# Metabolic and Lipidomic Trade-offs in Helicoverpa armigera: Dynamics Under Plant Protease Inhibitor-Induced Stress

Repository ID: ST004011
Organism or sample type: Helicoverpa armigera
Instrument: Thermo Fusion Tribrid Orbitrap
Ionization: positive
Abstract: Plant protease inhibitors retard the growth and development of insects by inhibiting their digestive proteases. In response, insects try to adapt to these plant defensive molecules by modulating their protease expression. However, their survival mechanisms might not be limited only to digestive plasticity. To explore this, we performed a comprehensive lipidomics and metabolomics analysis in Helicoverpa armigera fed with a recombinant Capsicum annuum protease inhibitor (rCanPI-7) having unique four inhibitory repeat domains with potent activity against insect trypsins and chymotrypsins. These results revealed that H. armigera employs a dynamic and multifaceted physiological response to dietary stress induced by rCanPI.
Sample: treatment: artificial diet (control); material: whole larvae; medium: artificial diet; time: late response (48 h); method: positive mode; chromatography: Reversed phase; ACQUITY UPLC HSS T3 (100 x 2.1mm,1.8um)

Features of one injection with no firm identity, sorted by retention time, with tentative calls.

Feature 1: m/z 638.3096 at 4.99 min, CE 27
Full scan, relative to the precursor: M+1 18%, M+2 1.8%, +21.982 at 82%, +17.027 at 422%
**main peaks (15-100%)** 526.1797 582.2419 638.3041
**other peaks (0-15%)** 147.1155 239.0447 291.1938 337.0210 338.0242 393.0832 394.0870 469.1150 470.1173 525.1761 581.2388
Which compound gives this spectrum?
Precursor loses C4H8 to 582.2419. Tentative formulas, best first: C32H49NO10P+ (score 0.52, explains 72%). The first would be C32H48NO10P as [M+H]+. If C32H49NO10P+: fragments: 582.2419 C28H41NO10P+, 526.1797 C24H33NO10P+, 470.1173 C20H25NO10P+, 394.0870 C14H21NO10P+.

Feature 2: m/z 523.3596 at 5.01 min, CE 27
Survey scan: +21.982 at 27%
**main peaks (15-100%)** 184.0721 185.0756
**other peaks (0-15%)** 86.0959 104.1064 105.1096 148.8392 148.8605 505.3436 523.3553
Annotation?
Ion formula C26H53NO7P+; adduct and structure open. Class: Glycerophospholipids. What was isolated is the M+1 isotope of that ion. Confidence 0.98.

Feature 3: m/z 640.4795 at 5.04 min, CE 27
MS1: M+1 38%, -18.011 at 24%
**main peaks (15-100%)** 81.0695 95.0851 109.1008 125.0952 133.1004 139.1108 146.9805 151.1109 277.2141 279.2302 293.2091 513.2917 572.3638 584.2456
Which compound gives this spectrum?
Ion formula probably C36H66NO8+. Confidence 0.65.
Fragment ions: 293.2091 C18H29O3+; 279.2302 C18H31O2+; 277.2141 C18H29O2+; 151.1109 C10H15O+; 139.1108 C9H15O+; 133.1004 C10H13+; 125.0952 C8H13O+; 109.1008 C8H13+; 95.0851 C7H11+; 81.0695 C6H9+

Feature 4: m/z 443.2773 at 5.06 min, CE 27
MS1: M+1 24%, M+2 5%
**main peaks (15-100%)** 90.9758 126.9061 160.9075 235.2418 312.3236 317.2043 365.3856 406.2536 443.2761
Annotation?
Ion formula C22H44KO6+; adduct and structure open. Another ion of the same compound would help confirm this.

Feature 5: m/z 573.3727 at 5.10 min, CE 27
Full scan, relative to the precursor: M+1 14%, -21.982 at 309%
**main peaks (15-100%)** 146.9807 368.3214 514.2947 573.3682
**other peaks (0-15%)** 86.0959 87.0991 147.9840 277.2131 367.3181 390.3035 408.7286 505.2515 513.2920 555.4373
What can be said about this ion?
Likely the lipid LPC 20:1 (C28H56NO7P, [M+Na]+). What was isolated is the M+1 isotope of that ion. Confidence 0.83.

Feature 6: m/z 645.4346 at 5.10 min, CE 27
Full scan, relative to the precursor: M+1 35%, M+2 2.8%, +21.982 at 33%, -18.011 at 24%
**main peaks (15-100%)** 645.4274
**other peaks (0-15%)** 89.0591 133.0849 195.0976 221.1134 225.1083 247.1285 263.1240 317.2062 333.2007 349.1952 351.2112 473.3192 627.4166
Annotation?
Ion formula probably C36H62NaO8+. Confidence 0.59.
Fragment ions: 645.4274 precursor; 473.3192 C27H46NaO5+; 351.2112 C18H32NaO5+; 349.1952 C18H30NaO5+; 333.2007 C18H30NaO4+; 317.2062 C18H30NaO3+; 263.1240 C13H20NaO4+; 247.1285 C13H20NaO3+; 225.1083 C10H18NaO4+; 221.1134 C11H18NaO3+; 195.0976 C9H16NaO3+

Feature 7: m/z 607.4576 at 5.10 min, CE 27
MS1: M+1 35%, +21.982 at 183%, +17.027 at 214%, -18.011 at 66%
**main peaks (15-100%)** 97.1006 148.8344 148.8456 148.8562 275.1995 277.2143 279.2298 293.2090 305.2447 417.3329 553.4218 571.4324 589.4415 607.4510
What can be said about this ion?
Ion formula probably C36H63O7+. Confidence 0.81.
Fragment ions: 607.4510 precursor; 589.4415 C36H61O6+ loss of H2O; 571.4324 C36H59O5+ loss of 2 H2O; 553.4218 C36H57O4+ loss of 3 H2O; 417.3329 C27H45O3+; 305.2447 C20H33O2+; 293.2090 C18H29O3+; 279.2298 C18H31O2+; 277.2143 C18H29O2+; 275.1995 C18H27O2+; 97.1006 C7H13+

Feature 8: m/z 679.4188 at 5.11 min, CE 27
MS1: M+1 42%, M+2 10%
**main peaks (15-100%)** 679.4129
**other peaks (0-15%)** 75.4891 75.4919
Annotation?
Ion formula C39H60NaO8+; adduct and structure open. Another ion of the same compound would help confirm this.
